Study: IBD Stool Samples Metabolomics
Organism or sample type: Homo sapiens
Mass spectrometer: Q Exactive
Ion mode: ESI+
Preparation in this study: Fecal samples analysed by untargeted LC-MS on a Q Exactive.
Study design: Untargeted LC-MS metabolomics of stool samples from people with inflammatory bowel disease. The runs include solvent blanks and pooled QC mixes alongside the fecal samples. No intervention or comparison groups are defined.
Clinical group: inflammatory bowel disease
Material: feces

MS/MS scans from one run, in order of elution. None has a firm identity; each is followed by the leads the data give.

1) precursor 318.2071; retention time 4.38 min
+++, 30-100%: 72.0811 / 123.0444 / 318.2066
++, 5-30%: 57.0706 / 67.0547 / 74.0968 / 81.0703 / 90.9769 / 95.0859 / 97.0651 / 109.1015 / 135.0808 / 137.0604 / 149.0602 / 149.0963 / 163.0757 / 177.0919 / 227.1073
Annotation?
Best ion formula, uncertain: C19H28NO3+.

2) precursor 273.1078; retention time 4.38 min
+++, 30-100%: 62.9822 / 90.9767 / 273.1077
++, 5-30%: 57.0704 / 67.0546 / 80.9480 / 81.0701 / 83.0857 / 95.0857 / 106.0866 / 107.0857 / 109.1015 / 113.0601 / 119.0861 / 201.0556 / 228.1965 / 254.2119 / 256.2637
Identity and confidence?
Small ions: 119.0861 C9H11+, 113.0601 C6H9O2+, 106.0866 C4H12NO2+, 83.0857 C6H11+, 81.0701 C6H9+, 67.0546 C5H7+, 57.0704 C4H9+. No confident formula. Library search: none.

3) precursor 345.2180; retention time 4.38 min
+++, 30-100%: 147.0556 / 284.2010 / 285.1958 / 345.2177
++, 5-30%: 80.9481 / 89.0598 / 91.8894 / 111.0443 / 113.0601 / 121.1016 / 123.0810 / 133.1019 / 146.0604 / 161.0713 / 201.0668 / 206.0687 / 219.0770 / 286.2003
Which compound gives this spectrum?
Ion C20H29N2O3+, likely [M+H]+ of C20H28N2O3; structure open. This scan alone may not settle the call.

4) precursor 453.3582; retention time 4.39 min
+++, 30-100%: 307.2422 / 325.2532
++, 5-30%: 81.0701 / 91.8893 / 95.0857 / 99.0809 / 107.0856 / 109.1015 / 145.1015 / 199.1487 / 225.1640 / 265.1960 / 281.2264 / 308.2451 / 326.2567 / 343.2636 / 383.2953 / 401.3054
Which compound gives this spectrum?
Main product ions: 383.2953 C26H39O2+, 199.1487 C15H19+, 109.1015 C8H13+, 95.0857 C7H11+. Composition C27H49O5+; not identified further. Some main peaks are unassigned, so the spectrum may be mixed.

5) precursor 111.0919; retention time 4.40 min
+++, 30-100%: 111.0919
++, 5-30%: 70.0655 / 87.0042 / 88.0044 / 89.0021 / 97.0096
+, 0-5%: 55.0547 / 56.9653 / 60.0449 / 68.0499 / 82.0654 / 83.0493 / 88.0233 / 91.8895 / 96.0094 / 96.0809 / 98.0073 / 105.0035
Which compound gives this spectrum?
Best ion formula, uncertain: C6H11N2+. This spectrum alone may not be enough to confirm it.

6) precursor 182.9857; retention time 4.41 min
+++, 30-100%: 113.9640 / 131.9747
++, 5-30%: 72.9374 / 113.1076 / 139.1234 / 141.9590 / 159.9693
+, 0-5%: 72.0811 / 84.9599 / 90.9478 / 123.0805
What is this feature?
Reads as inorganic or metal-containing ion.

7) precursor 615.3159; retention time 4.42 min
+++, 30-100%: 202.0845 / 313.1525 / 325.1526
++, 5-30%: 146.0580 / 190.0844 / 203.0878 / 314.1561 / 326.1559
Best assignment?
[M+Na]+ of C33H44N4O6, probably Urobilinogen, CCC1=C(C)C(Cc2[nH]c(Cc3[nH]c(CC4NC(=O)C(C)=C4CC)c(C)c3CCC(=O)O)c(CCC(=O)O)c2C)NC1=O. Likely class: Tetrapyrroles and derivatives.
Possible structures for C33H44N4O6 [M+Na]+ (probability): Urobilinogen, CCC1=C(C)C(Cc2[nH]c(Cc3[nH]c(CC4NC(=O)C(C)=C4CC)c(C)c3CCC(=O)O)c(CCC(=O)O)c2C)NC1=O (0.73) | CCC1=C(C)C(Cc2[nH]c(Cc3[nH]c(CC4NC(=O)C(CC)=C4C)c(C)c3CCC(=O)O)c(CCC(=O)O)c2C)NC1=O (0.08) | something else (0.19)

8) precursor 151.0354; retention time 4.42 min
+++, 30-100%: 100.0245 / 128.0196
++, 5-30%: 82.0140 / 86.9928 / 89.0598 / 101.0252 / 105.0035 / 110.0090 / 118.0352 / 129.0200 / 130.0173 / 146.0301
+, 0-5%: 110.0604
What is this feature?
Reads as magnesium adduct ion (MgC5H7N2O2+).

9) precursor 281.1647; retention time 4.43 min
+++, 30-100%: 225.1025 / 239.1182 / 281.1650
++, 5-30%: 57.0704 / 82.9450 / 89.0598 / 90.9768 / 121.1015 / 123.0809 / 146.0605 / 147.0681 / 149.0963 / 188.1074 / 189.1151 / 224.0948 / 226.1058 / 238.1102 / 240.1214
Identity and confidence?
Precursor loses C3H6 to 239.1182, C4H8 to 225.1025. Best ion formula, uncertain: C18H21N2O+.

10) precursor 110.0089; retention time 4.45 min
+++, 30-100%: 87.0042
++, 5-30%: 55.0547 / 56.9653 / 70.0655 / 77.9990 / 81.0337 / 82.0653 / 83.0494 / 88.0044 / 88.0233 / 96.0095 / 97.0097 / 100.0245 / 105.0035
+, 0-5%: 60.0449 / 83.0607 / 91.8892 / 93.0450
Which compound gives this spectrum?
Reads as magnesium adduct ion (MgC3H4NO2+).

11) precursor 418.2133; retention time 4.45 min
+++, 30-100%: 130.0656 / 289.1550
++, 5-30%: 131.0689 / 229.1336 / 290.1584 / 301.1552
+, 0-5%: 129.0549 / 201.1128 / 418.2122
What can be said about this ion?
Assigned ions: 301.1552 C17H21N2O3+, 289.1550 C16H21N2O3+, 229.1336 C14H17N2O+, 130.0656 C9H8N+, 129.0549 C6H9O3+. Ion C25H28N3O3+, likely [M+H]+ of C25H27N3O3; structure open.

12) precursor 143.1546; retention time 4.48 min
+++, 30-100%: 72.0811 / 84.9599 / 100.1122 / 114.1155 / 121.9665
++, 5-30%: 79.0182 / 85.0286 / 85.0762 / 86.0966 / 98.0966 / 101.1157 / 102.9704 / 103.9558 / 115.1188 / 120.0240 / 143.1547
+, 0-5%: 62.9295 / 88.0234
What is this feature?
Precursor loses C2H7N to 98.0966. Ion C8H19N2+, likely [M+H]+ of C8H18N2; structure open.

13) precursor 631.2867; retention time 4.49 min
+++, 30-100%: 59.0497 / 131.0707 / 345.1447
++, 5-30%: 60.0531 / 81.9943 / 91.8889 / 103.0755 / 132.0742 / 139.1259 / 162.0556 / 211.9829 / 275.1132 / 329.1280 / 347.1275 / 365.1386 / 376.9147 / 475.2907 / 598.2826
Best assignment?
Small ions: 131.0707 C6H11O3+, 103.0755 C5H11O2+, 59.0497 C3H7O+. Ranked ion formulas (unconfirmed): C32H43N2O11+ 0.12. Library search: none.

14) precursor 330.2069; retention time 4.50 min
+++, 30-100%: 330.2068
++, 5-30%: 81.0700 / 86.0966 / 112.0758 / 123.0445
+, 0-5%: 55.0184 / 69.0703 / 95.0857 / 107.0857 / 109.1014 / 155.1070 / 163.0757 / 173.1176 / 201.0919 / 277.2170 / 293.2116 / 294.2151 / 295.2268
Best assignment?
Ion C20H28NO3+, likely [M+H]+ of C20H27NO3; structure open.
Possible structures for C20H27NO3 [M+H]+ (probability): O=C(C=CCCCCC=Cc1ccc(O)c(O)c1)N1CCCCC1 (in silico) (0.22) | something else (0.78)

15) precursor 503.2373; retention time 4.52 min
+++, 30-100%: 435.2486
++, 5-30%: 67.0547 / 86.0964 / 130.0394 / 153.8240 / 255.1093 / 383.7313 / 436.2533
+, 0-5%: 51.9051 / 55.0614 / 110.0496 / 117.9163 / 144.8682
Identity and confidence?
Small ions: 86.0964 C5H12N+, 67.0547 C5H7+. No confident formula. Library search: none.

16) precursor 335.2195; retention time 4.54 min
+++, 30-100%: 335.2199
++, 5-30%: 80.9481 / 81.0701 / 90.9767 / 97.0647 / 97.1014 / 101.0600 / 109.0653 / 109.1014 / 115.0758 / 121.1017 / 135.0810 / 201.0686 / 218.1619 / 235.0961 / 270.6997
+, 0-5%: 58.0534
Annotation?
Best ion formula, uncertain: C18H32NaO4+. This scan alone may not settle the call.

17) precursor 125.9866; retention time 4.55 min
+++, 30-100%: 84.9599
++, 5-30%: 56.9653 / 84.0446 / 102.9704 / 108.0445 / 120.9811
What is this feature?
Reads as calcium adduct ion (CaC3H4NO2+).

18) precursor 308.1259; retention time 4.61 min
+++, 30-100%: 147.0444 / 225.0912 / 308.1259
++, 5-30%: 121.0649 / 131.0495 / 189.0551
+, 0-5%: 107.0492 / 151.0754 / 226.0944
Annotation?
Best ion formula, uncertain: C17H19NNaO3+. This scan alone may not settle the call.
Possible structures for C17H19NO3 [M+Na]+ (probability): Piperine, O=C(C=CC=Cc1ccc2c(c1)OCO2)N1CCCCC1 (0.21) | something else (0.79)

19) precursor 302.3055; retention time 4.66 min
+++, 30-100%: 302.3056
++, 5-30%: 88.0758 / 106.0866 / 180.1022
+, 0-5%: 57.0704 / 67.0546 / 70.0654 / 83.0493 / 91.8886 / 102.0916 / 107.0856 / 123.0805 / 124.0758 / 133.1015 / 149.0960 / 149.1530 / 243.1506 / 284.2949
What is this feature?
Precursor loses H2O to 284.2949. Main product ions: 284.2949 C18H38NO+, 106.0866 C4H12NO2+, 88.0758 C4H10NO+, 57.0704 C4H9+. Composition C18H40NO2+; not identified further.

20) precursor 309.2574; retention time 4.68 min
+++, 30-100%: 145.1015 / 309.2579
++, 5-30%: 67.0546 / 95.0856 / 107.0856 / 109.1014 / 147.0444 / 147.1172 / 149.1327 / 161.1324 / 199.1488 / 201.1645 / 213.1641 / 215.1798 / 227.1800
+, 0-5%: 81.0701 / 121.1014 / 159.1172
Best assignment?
Best ion formula, uncertain: C23H33+. This spectrum alone may not be enough to confirm it.

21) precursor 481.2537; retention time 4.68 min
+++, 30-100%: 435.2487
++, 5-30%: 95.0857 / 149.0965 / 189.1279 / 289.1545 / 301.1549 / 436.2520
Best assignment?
Precursor loses CH2O2 to 435.2487. Small ions: 149.0965 C10H13O+, 95.0857 C7H11+. No confident formula. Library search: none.

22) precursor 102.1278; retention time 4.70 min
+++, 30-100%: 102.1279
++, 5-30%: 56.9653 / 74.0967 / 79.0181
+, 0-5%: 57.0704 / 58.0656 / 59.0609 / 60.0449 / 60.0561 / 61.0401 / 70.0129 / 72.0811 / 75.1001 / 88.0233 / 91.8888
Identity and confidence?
Precursor loses C2H4 to 74.0967. Assigned ions: 74.0967 C4H12N+, 58.0656 C3H8N+. Ion C6H16N+, likely [M+H]+ of C6H15N; structure open.

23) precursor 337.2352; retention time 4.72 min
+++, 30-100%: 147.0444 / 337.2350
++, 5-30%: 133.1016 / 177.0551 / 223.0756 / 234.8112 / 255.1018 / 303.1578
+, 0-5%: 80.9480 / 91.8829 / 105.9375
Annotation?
Best ion formula, uncertain: C18H34NaO4+. This scan alone may not settle the call.

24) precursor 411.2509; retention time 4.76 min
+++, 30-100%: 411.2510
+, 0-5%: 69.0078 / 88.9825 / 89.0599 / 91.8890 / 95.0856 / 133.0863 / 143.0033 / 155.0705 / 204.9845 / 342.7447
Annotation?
Fragment formulas: 155.0705 C8H11O3+, 95.0856 C7H11+. Ion C24H36NaO4+, likely [M+Na]+ of C24H36O4; structure open.

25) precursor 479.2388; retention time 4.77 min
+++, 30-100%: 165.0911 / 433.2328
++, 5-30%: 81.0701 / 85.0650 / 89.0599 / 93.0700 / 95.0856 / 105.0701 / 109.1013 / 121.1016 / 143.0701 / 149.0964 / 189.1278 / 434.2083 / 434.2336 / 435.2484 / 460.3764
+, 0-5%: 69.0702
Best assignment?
Precursor loses CH2O2 to 433.2328. Small ions: 149.0964 C10H13O+, 121.1016 C9H13+, 109.1013 C8H13+, 105.0701 C8H9+, 95.0856 C7H11+, 93.0700 C7H9+, 89.0599 C4H9O2+, 81.0701 C6H9+. Ranked ion formulas (unconfirmed): C20H41NaO9P+ 0.14. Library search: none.
